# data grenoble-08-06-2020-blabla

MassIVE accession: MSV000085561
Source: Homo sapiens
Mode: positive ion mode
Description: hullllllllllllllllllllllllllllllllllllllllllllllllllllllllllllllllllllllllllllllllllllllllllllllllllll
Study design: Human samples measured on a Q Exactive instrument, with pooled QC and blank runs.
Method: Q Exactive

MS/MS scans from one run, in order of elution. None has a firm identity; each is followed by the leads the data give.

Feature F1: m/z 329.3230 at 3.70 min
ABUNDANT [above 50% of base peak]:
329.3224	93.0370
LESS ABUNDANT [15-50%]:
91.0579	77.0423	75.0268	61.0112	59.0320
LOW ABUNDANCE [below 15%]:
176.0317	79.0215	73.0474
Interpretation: No annotation.

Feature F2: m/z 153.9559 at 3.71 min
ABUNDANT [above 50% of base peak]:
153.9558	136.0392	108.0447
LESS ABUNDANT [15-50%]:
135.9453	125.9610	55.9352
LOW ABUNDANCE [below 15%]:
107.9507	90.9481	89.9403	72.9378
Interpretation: Reads as inorganic or metal-containing ion. Confidence 0.80.

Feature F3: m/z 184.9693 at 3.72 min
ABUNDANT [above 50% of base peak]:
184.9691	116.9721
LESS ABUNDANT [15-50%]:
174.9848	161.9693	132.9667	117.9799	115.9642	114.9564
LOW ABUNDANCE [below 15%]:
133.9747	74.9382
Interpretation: Reads as inorganic or metal-containing ion. Confidence 0.80.
